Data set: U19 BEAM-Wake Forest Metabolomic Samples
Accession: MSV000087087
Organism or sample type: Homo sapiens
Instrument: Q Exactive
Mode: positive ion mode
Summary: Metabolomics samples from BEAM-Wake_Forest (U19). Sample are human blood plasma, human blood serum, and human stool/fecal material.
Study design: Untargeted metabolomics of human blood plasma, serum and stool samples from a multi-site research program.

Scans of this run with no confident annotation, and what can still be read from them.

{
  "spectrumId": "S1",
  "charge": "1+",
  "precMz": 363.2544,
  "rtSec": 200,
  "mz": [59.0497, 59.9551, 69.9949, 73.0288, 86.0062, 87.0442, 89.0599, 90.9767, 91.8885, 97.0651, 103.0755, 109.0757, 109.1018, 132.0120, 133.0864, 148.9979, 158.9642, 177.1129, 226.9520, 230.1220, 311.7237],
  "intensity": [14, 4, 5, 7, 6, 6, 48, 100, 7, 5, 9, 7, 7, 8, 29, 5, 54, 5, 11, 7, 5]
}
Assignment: By mass alone: 133.0864 C6H13O3+, 109.1018 C8H13+, 103.0755 C5H11O2+, 97.0651 C6H9O+, 89.0599 C4H9O2+, 87.0442 C4H7O2+, 73.0288 C3H5O2+, 59.0497 C3H7O+. Commonly read as 133.0864 (polyethylene glycol unit), 89.0599 (polyethylene glycol unit), though other structures fit.

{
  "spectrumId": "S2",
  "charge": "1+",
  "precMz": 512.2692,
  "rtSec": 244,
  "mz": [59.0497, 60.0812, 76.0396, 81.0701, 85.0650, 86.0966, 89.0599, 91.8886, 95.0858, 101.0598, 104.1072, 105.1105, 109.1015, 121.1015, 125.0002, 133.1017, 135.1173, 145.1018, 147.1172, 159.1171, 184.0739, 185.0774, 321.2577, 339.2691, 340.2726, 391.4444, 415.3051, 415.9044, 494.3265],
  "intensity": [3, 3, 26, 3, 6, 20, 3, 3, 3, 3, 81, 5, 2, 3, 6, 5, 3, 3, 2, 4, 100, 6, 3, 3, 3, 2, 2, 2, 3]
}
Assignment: Tentative formulas, best first: C26H44NO5P2+ (score 0.69, explains 89%); C26H42NO7S+ (score 0.10, explains 85%). If C26H44NO5P2+: main product ions: 133.1017 C10H13+, 104.1072 C5H14NO+, 86.0966 C5H12N+, 85.0650 C5H9O+, 76.0396 C2H6NO2+.

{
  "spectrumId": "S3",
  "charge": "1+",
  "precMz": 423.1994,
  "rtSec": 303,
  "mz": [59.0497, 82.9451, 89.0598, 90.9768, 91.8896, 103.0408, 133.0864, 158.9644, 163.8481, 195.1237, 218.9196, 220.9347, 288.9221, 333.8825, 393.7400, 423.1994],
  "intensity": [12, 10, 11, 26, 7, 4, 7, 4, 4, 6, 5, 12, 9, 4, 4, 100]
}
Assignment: Tentative composition C20H32NaO8+. This ion alone may not settle the call.

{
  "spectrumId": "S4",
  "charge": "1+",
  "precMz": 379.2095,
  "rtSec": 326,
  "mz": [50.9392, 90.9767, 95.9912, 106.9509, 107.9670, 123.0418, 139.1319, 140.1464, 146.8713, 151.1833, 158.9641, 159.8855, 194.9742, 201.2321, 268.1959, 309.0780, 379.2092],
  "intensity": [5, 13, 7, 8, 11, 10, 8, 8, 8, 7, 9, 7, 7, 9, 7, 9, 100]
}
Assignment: Tentative composition C19H32NaO6+. This ion alone may not settle the call.

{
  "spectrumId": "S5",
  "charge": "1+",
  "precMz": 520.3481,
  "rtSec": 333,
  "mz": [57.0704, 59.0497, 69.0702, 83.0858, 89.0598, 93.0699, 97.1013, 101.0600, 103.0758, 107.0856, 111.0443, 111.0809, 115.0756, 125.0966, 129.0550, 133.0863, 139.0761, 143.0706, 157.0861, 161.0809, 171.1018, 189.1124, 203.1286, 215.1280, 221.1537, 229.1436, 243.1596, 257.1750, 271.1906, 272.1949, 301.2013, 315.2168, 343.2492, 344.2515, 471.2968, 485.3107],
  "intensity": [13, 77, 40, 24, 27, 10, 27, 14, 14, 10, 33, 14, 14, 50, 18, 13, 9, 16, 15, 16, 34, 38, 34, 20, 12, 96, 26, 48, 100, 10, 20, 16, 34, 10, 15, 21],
  "ann": ["C4H9+", "C3H7O+", "C5H9+", "C6H11+", "C4H9O2+", "C7H9+", "C7H13+", "C5H9O2+", "C5H11O2+", "C8H11+", "C6H7O2+", "C7H11O+", "C6H11O2+", "C8H13O+", "C6H9O3+", "C6H13O3+", "C8H11O2+", "C7H11O3+", "C8H13O3+", "C7H13O4+", "C9H15O3+", "C9H17O4+", "C10H19O4+", "C11H19O4+", "C14H21O2+", "C12H21O4+", "C13H23O4+", "C14H25O4+", "C15H27O4+", "", "C16H29O5+", "C17H31O5+", "C19H35O5+ (C7H15NO4 lost)", "", "C25H43O8+ (CH7NO lost)", "C26H45O8+ (H2O + NH3 lost)"]
}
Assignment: Tentative composition C26H50NO9+.

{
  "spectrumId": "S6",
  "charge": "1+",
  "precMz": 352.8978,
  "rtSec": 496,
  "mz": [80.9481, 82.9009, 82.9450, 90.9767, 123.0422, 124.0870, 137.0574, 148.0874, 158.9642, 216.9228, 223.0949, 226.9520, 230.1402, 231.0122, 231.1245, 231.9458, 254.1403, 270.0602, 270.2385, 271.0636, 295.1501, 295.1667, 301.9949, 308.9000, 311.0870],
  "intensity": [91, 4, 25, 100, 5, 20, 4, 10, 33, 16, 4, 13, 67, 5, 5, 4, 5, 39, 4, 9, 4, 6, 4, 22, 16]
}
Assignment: Reads as salt cluster ion (C4H4O8ClNa6+).
